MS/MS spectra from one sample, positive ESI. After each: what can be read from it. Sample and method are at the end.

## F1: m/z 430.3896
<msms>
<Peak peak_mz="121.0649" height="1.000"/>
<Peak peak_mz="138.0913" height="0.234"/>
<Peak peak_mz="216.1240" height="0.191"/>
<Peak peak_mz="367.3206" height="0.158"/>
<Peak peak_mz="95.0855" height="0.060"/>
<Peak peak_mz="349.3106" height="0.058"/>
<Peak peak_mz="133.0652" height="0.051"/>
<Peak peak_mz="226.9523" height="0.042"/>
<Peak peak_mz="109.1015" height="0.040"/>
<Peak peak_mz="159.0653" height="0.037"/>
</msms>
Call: Composition C25H52NO4+; not identified further. A better scan would help confirm this. (p = 0.92). Retention 6.9 min.
Peaks:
- 367.3206: C23H43O3+
- 349.3106: C23H41O2+
- 133.0652: C9H9O+
- 121.0649: C8H9O+
- 95.0855: C7H11+

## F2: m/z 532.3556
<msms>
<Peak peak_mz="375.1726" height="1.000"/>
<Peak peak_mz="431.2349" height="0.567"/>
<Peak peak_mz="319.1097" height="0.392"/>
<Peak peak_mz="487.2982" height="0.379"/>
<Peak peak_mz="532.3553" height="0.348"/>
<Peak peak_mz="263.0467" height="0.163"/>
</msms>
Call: Ion formula probably C31H48NO6+. The selected precursor is its M+2 isotope peak. Retention 7.0 min.

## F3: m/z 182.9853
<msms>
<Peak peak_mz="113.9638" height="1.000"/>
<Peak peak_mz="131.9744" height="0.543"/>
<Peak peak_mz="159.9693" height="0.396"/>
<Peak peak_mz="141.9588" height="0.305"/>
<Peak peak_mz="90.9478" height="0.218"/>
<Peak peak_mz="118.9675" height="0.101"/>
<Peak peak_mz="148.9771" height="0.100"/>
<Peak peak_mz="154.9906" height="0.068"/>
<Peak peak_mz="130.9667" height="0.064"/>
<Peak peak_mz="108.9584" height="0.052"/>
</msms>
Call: Likely iron adduct ion: FeC5H7N2O2+. (p = 0.91). Retention 7.0 min.

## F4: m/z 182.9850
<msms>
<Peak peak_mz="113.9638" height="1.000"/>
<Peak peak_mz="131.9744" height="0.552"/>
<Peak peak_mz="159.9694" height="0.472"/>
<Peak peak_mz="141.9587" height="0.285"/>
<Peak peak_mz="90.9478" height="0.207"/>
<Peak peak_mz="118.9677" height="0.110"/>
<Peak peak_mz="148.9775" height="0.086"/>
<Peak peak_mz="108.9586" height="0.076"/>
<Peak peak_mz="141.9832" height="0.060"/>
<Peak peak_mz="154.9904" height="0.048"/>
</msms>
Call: Reads as inorganic or metal-containing ion. (p = 0.80). Retention 7.3 min.

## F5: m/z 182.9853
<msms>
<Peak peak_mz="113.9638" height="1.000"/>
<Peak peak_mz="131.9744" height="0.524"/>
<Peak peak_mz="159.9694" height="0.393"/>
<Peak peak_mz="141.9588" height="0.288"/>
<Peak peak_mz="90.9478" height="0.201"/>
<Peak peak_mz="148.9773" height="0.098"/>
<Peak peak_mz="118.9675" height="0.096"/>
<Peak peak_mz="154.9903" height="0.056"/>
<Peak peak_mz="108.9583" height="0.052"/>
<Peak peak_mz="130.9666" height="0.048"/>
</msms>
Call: Reads as inorganic or metal-containing ion. (p = 0.80). Retention 7.4 min.

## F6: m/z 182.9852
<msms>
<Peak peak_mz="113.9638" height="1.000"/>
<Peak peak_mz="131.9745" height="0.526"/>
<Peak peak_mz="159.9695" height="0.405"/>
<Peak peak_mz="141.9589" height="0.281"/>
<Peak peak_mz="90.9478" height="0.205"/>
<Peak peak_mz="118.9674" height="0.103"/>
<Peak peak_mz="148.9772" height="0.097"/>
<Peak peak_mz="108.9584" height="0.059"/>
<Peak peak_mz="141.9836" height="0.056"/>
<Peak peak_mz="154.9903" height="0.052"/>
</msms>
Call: Reads as inorganic or metal-containing ion. (p = 0.80). Retention 7.5 min.

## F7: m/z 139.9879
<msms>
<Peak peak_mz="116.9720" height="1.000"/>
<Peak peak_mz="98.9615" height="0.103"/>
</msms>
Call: Reads as inorganic or metal-containing ion. A better scan would help confirm this. (p = 0.78). Retention 7.6 min.

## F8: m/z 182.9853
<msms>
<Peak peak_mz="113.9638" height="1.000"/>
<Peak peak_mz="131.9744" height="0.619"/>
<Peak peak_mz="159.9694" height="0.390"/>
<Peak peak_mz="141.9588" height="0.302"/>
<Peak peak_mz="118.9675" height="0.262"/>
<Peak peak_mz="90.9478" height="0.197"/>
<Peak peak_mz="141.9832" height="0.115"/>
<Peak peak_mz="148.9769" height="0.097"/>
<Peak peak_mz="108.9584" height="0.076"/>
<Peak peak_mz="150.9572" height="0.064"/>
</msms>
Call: Reads as inorganic or metal-containing ion. (p = 0.80). Retention 7.6 min.

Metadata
Sample origin: Homo sapiens
Mass spectrometer: Q Exactive
This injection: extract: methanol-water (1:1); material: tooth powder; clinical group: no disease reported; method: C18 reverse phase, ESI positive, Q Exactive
Dataset: phase2 1000 teeth
